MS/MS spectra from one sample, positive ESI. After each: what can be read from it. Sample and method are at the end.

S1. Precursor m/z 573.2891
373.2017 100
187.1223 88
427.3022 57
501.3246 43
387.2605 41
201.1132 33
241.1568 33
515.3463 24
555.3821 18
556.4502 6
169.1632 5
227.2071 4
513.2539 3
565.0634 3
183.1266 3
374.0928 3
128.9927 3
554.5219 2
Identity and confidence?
Ion formula C28H45O12+; adduct and structure open. This scan alone may not settle the call. Much of the strong signal is not assigned to this ion. Retention 8.8 min.

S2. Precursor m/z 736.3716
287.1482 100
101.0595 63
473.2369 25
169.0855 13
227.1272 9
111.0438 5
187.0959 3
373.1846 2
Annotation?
Ranked ion formulas (unconfirmed): C34H58NO16+, score 0.73. The first would be C34H54O16 as [M+NH4]+. Assuming C34H58NO16+: main product ions: 473.2369 C23H37O10+, 287.1482 C14H23O6+, 227.1272 C12H19O4+, 169.0855 C9H13O3+, 111.0438 C6H7O2+, 101.0595 C5H9O2+. Retention 8.4 min.

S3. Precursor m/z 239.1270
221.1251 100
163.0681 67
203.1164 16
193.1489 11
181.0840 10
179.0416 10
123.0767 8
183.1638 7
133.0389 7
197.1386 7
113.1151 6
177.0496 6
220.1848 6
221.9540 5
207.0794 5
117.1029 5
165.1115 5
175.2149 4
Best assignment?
Tentative composition C13H19O4+. This ion alone may not settle the call. Much of the strong signal is not assigned to this ion. Retention 6.2 min.

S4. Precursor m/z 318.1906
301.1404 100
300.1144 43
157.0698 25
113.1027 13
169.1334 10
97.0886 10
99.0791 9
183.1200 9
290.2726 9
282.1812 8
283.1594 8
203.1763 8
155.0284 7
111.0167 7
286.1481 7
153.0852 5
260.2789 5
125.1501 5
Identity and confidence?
Ion formula C15H28NO6+; adduct and structure open. This scan alone may not settle the call. Much of the strong signal is not assigned to this ion. Retention 6.8 min.

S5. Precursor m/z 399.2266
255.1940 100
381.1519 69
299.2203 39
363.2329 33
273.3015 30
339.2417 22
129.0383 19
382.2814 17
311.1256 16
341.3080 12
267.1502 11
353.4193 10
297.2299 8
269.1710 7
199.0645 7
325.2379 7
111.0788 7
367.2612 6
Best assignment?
Tentative composition C23H31N2O4+. Retention 8.8 min.

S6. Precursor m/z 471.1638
149.0230 100 C8H5O3+
471.1638 89 C25H27O9+ precursor
403.1017 51 C20H19O9+ (loss of C5H8)
193.0492 43 C10H9O4+
217.0854 39 C13H13O3+
341.0646 15 C18H13O7+
261.1115 14 C15H17O4+
385.0910 13 C20H17O8+ (loss of C5H10O)
199.0748 9 C13H11O2+
427.1378 4 C23H23O8+ (loss of C2H4O)
359.0747 3
237.0755 2
255.0860 2
What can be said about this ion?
Tentative composition C25H27O9+. (p = 0.54). Retention 8.6 min.
Candidates for C25H26O9 [M+H]+, with the chance of each: O=C1OCCCCCOC(=O)c2ccc(cc2)C(=O)OCCOCCOC(=O)c2ccc1cc2 (in silico), p=0.09 | CC1(C)COC(=O)c2ccc(cc2)C(=O)OCCOCCOC(=O)c2ccc(cc2)C(=O)OC1 (in silico), p=0.03 | other, p=0.88

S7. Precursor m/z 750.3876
101.0596 100 C5H9O2+
287.1484 86 C14H23O6+
301.1641 61 C15H25O6+
115.0751 47 C6H11O2+
241.1429 23 C13H21O4+
187.0960 21 C9H15O4+
487.2527 16 C24H39O10+
169.0856 13 C9H13O3+
111.0439 11 C6H7O2+
473.2372 10 C23H37O10+
183.1012 9 C10H15O3+
227.1273 7 C12H19O4+
129.0543 6 C6H9O3+
373.1847 6 C18H29O8+
427.2313 3
What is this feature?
C35H60NO16+; most likely C35H56O16 as [M+NH4]+. No structure assigned. (p = 0.86). Retention 8.9 min.

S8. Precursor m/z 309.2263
117.0907 100 C6H13O2+
251.1250 18
175.1322 15 C9H19O3+
123.0799 10 C8H11O+
221.1139 9
221.1506 9
291.1556 7
251.0872 6
115.0751 5 C6H11O2+
123.0413 5
291.1936 5
249.1096 4
99.0803 4 C6H11O+
140.1426 4
193.1428 4
249.1469 3
95.0853 3
137.0960 3
What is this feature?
[M+H]+ of C15H32O6; a weak lead is PPG (5), CC(O)COC(C)COC(C)COC(C)COC(C)CO or something close to it. Class: Organooxygen compounds. (p = 0.52). Retention 4.6 min.
Candidates for C15H32O6 [M+H]+, with the chance of each: PPG (5), CC(O)COC(C)COC(C)COC(C)COC(C)CO, p=0.14 | OCCCOCCCOCCCOCCCOCCCO, p=0.11 | COC(C)COCC(C)OCCOC(C)COCC(C)O, p=0.04 | other, p=0.71

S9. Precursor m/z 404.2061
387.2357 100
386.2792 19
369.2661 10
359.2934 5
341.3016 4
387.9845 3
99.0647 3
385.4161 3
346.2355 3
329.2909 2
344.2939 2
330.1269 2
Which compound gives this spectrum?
Tentative composition C22H30NO6+. This scan alone may not settle the call. Much of the strong signal is not assigned to this ion. Retention 6.5 min.

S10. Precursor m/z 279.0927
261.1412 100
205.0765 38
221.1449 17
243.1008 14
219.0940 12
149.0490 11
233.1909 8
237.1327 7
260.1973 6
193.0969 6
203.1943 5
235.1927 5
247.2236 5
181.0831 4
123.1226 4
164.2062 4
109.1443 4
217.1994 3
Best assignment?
Tentative composition C18H16OP+. This scan alone may not settle the call. Much of the strong signal is not assigned to this ion. Retention 6.6 min.

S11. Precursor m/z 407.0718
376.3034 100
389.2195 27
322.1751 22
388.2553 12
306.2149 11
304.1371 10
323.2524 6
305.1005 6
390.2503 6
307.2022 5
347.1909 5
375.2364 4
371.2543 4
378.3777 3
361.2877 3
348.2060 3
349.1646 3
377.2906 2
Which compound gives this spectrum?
Tentative composition C20H16NaO8+. This ion alone may not settle the call. Much of the strong signal is not assigned to this ion. Retention 8.0 min.

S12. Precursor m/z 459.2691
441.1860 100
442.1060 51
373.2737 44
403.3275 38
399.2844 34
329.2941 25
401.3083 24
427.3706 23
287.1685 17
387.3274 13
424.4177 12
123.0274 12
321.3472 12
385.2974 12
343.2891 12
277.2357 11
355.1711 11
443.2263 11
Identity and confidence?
Tentative composition C25H40NaO6+. Much of the strong signal is not assigned to this ion. Retention 7.0 min.

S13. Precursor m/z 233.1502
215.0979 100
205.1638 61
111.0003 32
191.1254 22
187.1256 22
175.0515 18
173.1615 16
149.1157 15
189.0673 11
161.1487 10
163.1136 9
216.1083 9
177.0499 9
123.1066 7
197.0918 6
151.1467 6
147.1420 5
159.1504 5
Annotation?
Ion formula C13H22NaO2+; adduct and structure open. This ion alone may not settle the call. Much of the strong signal is not assigned to this ion. Retention 6.1 min.

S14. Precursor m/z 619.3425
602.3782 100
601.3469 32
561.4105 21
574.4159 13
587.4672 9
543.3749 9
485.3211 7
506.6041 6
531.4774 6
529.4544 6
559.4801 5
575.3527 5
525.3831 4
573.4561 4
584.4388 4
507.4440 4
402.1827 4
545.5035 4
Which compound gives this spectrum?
Tentative composition C32H52NaO10+. Much of the strong signal is not assigned to this ion. Retention 8.5 min.

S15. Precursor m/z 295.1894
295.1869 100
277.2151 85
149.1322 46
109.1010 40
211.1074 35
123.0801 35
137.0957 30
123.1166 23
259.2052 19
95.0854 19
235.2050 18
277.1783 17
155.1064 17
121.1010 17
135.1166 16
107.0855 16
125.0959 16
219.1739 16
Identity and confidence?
Mass differences fit H2O to 277.1783, C6H10O4 to 149.1322. By mass alone: 155.1064 C9H15O2+, 149.1322 C11H17+, 135.1166 C10H15+, 125.0959 C8H13O+, 123.1166 C9H15+, 121.1010 C9H13+, 109.1010 C8H13+, 107.0855 C8H11+, 95.0854 C7H11+. Retention 6.9 min.

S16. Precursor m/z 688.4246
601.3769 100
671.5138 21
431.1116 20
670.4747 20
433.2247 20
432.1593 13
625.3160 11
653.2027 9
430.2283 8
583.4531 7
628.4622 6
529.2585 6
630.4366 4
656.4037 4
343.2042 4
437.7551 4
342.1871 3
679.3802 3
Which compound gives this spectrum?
Ranked ion formulas (unconfirmed): C35H62NO12+, score 0.25. Retention 9.0 min.

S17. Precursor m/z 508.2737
245.1374 100 C12H21O5+
101.0594 92 C5H9O2+
287.1482 91 C14H23O6+
490.9445 47
187.0959 26 C9H15O4+
175.9464 23
373.1835 21 C18H29O8+
169.0858 16 C9H13O3+
242.9326 14
111.0439 13 C6H7O2+
99.0440 13 C5H7O2+
489.9476 12
462.9414 12
97.0648 11 C6H9O+
377.2560 11 C22H35NO4+•
353.9510 11
345.0086 10
426.9792 10
What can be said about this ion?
C23H42NO11+; most likely C23H38O11 as [M+NH4]+. No structure assigned. (p = 0.81). Retention 6.4 min.

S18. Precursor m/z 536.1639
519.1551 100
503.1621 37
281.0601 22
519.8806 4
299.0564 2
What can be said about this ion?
Likely siloxane background ion. This scan alone may not settle the call. (p = 0.93). Retention 8.6 min.

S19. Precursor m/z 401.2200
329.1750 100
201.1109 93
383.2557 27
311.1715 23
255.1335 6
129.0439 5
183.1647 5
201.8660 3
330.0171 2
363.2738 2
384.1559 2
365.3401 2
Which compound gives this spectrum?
The ion at 201.1109 would be the monomer if this is a proton-bound dimer. By mass alone: 129.0439 C8H5N2+. Ranked ion formulas (unconfirmed): C18H33N4O4S+, score 0.09. Retention 9.1 min.

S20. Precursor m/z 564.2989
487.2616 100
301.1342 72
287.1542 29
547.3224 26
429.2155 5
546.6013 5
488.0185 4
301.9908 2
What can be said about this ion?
Ion formula C26H46NO12+; adduct and structure open. Class: Carboxylic acids and derivatives. This scan alone may not settle the call. (p = 0.93). Retention 7.8 min.

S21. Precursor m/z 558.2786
323.1382 100 C19H19N2O3+
541.2540 46 C29H37N2O8+ (loss of NH3)
129.0544 42 C6H9O3+
269.0916 31 C15H13N2O3+
201.1118 31 C10H17O4+
111.0440 28 C6H7O2+
132.0441 25 C8H6NO+
341.1488 21 C19H21N2O4+
150.0546 18 C8H8NO2+
147.0649 18 C6H11O4+
183.1012 16 C10H15O3+
451.1856 13
101.0596 9 C5H9O2+
395.1962 8 C23H27N2O4+
287.1019 6 C15H15N2O4+
106.0650 4 C7H8N+
171.1378 4
255.1587 3
Best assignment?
C29H40N3O8+; most likely C29H36N2O8 as [M+NH4]+. No structure assigned. (p = 0.80). Retention 7.7 min.

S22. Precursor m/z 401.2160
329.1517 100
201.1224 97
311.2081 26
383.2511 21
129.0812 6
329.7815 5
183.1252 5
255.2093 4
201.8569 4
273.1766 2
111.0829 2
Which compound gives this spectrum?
Ion formula C20H33O8+; adduct and structure open. This scan alone may not settle the call. Much of the strong signal is not assigned to this ion. Retention 7.0 min.

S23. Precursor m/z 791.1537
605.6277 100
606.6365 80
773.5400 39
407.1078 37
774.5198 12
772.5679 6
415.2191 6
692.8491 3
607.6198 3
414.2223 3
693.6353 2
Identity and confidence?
Tentative composition C40H32NaO16+. This ion alone may not settle the call. Much of the strong signal is not assigned to this ion. Retention 8.1 min.

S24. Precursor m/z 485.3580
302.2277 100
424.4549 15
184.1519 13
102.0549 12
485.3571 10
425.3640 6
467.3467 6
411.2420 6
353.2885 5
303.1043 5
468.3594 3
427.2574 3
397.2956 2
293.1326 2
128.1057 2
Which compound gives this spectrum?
Ion formula C26H49N2O6+; adduct and structure open. This scan alone may not settle the call. Much of the strong signal is not assigned to this ion. Retention 5.4 min.

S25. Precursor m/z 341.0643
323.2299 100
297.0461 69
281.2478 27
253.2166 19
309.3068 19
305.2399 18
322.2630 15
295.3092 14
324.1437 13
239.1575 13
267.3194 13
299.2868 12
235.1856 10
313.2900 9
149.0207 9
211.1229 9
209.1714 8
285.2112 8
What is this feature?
Ion formula C18H13O7+; adduct and structure open. This scan alone may not settle the call. Much of the strong signal is not assigned to this ion. Retention 8.3 min.

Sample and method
Organism: Homo sapiens
MS platform: LTQ Orbitrap Velos
Time: 0 h
Treatment: icMERS-CoV infection
Method: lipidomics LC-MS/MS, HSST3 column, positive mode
Material: primary lung fibroblasts
Title: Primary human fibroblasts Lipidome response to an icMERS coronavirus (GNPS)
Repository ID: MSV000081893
